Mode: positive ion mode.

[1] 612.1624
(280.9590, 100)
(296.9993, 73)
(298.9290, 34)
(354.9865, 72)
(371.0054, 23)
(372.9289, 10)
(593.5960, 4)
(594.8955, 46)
Likely siloxane background ion. A better scan would help confirm this. RT = 832 s

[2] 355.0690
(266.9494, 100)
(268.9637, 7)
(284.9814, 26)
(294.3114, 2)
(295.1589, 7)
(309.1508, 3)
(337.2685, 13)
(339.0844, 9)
Likely siloxane background ion. A better scan would help confirm this. RT = 835 s

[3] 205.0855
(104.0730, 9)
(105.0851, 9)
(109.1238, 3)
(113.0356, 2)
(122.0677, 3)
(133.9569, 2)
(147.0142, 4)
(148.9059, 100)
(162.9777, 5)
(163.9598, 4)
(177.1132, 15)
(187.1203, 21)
Composition C12H13O3+; not identified further. A better scan would help confirm this. Much of the strong signal is not assigned to this ion. RT = 797 s

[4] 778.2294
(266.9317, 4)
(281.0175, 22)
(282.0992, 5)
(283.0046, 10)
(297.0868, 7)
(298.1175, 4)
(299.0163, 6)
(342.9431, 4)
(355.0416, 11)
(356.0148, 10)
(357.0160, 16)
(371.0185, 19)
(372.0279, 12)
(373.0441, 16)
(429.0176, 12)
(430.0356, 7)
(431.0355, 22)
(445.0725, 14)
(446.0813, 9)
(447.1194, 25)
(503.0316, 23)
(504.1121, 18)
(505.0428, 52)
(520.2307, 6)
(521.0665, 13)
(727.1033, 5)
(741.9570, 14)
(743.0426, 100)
Likely siloxane background ion. A better scan would help confirm this. RT = 820 s

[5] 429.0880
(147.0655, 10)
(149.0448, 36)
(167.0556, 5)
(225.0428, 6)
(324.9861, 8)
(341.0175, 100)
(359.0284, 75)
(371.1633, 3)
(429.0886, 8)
Likely siloxane background ion. RT = 827 s

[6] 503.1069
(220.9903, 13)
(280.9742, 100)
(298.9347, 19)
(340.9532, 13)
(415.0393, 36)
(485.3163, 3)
Likely siloxane background ion. A better scan would help confirm this. RT = 827 s

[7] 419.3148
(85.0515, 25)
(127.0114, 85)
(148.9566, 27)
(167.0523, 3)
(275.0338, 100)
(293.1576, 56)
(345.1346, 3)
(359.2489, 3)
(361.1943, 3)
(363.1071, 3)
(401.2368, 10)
Composition C26H43O4+; not identified further. A better scan would help confirm this. Much of the strong signal is not assigned to this ion. RT = 808 s

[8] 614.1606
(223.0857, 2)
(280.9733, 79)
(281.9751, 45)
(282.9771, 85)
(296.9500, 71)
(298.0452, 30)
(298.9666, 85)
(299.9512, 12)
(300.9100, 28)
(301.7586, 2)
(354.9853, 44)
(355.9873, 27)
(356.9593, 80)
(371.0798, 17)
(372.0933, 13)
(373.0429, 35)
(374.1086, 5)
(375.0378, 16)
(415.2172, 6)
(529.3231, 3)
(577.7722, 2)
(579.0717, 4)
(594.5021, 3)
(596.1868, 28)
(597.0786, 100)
Likely siloxane background ion. A better scan would help confirm this. RT = 834 s

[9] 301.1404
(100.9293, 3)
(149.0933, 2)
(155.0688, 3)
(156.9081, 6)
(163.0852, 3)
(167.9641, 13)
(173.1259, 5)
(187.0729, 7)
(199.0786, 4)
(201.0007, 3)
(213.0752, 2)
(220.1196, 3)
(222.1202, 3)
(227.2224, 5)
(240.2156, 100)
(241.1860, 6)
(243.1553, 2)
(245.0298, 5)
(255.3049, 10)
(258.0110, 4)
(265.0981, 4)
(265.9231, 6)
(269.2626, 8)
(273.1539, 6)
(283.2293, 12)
Tentative composition C16H22NaO4+. A better scan would help confirm this. Much of the strong signal is not assigned to this ion. RT = 758 s

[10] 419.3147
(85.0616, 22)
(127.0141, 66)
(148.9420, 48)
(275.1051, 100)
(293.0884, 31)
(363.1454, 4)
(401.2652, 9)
Tentative composition C26H43O4+. A better scan would help confirm this. Much of the strong signal is not assigned to this ion. RT = 839 s

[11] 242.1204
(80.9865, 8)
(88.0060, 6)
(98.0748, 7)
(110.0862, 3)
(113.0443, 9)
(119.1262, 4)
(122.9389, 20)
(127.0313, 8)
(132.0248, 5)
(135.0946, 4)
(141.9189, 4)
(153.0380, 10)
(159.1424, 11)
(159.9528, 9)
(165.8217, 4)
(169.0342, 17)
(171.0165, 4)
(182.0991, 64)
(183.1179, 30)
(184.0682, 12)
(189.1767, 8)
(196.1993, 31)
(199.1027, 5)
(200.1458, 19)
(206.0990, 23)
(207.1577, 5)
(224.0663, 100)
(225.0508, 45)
Tentative composition C12H20NO2S+. A better scan would help confirm this. Much of the strong signal is not assigned to this ion. RT = 855 s

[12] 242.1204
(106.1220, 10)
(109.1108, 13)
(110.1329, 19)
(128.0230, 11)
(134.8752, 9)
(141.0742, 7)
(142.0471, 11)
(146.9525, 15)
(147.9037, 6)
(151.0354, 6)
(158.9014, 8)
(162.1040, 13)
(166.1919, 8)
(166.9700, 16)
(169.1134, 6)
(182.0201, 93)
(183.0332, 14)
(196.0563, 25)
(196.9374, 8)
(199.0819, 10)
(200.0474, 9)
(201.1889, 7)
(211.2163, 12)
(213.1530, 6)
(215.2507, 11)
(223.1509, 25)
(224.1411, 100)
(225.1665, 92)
Tentative composition C12H20NO2S+. A better scan would help confirm this. Much of the strong signal is not assigned to this ion. RT = 818 s

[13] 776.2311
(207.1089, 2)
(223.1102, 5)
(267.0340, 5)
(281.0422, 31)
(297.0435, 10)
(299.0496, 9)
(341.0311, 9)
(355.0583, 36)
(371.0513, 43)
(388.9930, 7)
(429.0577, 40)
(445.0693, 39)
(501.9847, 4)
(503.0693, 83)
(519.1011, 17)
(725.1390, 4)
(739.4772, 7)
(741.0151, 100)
Likely siloxane background ion. A better scan would help confirm this. RT = 820 s

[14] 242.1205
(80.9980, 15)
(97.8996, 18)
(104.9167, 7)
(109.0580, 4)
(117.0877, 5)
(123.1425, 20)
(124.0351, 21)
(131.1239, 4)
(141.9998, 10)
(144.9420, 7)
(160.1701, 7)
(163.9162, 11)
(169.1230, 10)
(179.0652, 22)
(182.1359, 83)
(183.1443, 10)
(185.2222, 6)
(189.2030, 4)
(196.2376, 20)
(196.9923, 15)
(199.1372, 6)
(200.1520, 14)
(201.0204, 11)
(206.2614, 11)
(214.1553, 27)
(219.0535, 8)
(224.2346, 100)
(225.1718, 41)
Tentative composition C12H20NO2S+. A better scan would help confirm this. Much of the strong signal is not assigned to this ion. RT = 778 s

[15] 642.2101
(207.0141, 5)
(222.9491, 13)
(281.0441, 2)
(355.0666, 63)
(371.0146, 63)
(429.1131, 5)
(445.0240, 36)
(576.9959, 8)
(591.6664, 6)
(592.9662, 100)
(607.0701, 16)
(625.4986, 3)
Likely siloxane background ion. A better scan would help confirm this. RT = 783 s

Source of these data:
Acquired on: LTQ Velos ETD
Study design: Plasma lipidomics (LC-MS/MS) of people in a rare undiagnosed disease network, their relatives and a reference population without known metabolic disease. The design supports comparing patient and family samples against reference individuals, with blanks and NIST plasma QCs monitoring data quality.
Run type: blank
Method: LC-MS/MS lipidomics positive mode
Study: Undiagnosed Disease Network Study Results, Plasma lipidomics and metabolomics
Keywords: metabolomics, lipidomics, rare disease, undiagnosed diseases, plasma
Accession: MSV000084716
